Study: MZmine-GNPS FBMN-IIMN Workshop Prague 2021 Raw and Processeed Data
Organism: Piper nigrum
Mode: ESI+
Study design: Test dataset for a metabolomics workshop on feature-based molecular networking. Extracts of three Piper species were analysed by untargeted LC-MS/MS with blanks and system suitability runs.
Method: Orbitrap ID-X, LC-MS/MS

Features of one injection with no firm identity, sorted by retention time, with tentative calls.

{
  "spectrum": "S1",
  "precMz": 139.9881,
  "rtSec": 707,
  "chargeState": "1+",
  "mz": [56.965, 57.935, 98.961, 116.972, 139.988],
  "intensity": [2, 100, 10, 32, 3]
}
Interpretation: Reads as inorganic or metal-containing ion. (p = 0.80)

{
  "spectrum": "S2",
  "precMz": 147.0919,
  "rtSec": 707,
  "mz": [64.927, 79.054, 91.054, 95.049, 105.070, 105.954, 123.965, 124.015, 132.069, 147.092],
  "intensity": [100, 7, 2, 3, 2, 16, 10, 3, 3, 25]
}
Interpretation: Best ion formula, uncertain: C9H11N2+. This spectrum alone may not be enough to confirm it. Some main peaks are unassigned, so the spectrum may be mixed.

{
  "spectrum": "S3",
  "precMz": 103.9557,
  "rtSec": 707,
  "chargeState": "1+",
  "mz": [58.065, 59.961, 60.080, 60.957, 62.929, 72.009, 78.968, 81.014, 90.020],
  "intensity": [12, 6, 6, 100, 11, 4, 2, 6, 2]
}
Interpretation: Reads as inorganic or metal-containing ion. (p = 0.80)

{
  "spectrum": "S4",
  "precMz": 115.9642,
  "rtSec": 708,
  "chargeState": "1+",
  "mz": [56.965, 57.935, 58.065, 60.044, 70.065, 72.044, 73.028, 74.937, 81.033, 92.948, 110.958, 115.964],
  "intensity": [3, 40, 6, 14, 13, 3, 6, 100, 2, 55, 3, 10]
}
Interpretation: Probably not a sample metabolite as such: nickel adduct ion, NiC2H4NO+. (p = 0.86)

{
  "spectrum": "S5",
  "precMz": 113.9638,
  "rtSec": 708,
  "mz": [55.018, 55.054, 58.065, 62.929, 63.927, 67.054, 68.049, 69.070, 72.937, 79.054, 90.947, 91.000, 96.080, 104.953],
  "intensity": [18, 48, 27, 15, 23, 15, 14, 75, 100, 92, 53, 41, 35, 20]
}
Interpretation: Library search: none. No formula scored well.

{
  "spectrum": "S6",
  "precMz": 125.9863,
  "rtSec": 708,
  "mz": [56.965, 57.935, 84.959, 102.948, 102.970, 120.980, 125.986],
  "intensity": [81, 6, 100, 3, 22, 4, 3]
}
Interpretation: Probably not a sample metabolite as such: calcium adduct ion, CaC3H4NO2+. (p = 0.65)

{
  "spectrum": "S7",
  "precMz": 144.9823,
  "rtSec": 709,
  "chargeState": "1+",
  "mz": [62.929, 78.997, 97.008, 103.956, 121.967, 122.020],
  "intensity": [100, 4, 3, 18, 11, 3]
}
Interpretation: Reads as inorganic or metal-containing ion. (p = 0.80)

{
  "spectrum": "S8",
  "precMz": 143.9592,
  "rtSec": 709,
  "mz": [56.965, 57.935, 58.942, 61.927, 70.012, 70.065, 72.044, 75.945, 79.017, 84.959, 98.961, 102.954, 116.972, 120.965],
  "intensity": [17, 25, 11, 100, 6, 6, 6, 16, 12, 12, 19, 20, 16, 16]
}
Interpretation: Reads as inorganic or metal-containing ion. (p = 0.80)

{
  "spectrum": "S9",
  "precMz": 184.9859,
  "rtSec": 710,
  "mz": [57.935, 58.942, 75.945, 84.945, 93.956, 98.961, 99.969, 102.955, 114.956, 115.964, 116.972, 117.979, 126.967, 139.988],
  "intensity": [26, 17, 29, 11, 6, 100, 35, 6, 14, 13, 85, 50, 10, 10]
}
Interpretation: Reads as inorganic or metal-containing ion. (p = 0.80)

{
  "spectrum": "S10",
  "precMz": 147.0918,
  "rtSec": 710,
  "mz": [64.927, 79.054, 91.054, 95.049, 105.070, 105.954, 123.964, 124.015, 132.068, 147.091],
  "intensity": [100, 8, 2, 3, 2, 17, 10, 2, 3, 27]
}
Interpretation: Best ion formula, uncertain: C9H11N2+. This spectrum alone may not be enough to confirm it. Some main peaks are unassigned, so the spectrum may be mixed.

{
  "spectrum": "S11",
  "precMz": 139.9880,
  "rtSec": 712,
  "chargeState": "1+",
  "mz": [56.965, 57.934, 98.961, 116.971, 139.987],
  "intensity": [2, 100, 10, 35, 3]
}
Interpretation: Reads as inorganic or metal-containing ion. (p = 0.80)

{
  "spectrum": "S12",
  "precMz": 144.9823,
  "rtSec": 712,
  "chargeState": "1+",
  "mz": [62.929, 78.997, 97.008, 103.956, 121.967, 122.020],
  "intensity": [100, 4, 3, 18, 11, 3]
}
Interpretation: Reads as inorganic or metal-containing ion. (p = 0.80)

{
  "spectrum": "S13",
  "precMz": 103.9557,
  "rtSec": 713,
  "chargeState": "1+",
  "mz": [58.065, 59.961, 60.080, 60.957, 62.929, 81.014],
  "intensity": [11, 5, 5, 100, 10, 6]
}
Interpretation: Reads as inorganic or metal-containing ion. (p = 0.80)

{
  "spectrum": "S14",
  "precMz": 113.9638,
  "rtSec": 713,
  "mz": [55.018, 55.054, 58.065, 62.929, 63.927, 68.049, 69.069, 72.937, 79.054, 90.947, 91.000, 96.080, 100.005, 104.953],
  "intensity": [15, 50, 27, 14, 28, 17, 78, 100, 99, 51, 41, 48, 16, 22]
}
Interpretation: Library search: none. No formula scored well.

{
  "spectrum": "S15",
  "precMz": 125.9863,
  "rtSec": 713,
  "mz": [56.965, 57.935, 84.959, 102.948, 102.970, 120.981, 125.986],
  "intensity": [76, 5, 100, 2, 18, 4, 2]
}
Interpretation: Probably not a sample metabolite as such: calcium adduct ion, CaC3H4NO2+. (p = 0.65)

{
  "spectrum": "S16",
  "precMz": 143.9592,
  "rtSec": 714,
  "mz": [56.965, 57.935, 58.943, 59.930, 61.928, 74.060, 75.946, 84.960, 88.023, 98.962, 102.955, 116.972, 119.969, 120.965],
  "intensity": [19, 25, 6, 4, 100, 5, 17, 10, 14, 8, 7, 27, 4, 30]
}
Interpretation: Reads as inorganic or metal-containing ion. (p = 0.80)

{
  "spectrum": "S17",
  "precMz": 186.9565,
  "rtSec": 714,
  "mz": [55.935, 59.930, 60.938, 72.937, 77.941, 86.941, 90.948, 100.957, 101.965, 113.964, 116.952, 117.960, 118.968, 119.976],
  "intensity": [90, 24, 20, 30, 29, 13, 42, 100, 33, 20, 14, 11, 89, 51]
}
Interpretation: Reads as inorganic or metal-containing ion. (p = 0.80)

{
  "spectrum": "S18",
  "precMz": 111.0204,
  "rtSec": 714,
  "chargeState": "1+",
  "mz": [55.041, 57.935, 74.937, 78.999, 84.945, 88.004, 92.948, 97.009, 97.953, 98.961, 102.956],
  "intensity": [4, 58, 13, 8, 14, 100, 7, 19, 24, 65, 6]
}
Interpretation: Reads as inorganic or metal-containing ion. (p = 0.80)

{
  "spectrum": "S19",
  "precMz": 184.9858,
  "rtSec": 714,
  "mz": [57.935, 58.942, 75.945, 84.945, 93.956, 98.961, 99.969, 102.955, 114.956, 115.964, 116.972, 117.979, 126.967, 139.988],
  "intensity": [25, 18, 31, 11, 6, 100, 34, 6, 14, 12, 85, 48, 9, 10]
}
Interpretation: Reads as inorganic or metal-containing ion. (p = 0.80)

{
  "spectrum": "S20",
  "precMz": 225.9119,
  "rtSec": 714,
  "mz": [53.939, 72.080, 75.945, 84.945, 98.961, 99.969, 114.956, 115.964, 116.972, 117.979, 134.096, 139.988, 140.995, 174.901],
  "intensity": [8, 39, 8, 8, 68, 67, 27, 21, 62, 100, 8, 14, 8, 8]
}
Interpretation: Reads as inorganic or metal-containing ion. (p = 0.80)

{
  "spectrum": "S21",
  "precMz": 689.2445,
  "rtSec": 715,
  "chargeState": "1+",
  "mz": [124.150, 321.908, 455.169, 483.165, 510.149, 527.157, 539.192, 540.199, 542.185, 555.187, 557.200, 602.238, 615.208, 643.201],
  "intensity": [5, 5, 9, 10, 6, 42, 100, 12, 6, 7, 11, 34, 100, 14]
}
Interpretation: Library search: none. No formula scored well. Mass differences fit C2H6O to 643.201, C5H8O4 to 557.200.

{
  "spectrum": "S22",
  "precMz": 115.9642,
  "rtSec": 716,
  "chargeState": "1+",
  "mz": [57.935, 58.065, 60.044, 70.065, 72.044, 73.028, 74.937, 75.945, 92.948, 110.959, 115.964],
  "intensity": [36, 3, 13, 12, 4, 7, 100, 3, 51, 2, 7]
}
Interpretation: Probably not a sample metabolite as such: nickel adduct ion, NiC2H4NO+. (p = 0.86)

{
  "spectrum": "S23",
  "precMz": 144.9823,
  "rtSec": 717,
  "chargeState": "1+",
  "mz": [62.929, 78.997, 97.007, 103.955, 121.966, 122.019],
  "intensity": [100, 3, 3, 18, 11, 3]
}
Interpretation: Reads as inorganic or metal-containing ion. (p = 0.80)

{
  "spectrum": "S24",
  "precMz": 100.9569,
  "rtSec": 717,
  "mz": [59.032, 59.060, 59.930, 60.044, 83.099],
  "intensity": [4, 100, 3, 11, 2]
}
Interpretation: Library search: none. No formula scored well.

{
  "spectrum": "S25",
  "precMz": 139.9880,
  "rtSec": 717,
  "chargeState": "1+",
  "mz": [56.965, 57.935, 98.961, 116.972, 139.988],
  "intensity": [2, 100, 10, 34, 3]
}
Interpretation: Reads as inorganic or metal-containing ion. (p = 0.80)

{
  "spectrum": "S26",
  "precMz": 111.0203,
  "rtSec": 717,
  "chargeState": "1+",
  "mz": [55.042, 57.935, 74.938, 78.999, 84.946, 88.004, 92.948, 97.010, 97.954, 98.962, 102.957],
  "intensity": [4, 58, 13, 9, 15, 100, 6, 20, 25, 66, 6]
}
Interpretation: Reads as inorganic or metal-containing ion. (p = 0.80)

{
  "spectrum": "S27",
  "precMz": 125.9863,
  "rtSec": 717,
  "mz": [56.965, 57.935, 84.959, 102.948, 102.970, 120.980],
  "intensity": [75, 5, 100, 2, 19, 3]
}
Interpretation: Probably not a sample metabolite as such: calcium adduct ion, CaC3H4NO2+. (p = 0.65)

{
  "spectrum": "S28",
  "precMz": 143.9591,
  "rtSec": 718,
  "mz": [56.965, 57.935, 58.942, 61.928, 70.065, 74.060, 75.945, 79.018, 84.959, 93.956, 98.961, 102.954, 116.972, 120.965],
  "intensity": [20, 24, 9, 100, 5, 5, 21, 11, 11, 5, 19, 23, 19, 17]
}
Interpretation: Reads as inorganic or metal-containing ion. (p = 0.80)

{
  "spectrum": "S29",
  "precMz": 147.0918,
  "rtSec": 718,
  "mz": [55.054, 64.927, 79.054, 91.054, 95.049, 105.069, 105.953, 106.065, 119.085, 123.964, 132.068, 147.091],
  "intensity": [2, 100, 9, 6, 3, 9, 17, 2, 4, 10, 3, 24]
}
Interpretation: Best ion formula, uncertain: C9H11N2+. This spectrum alone may not be enough to confirm it. Some main peaks are unassigned, so the spectrum may be mixed.
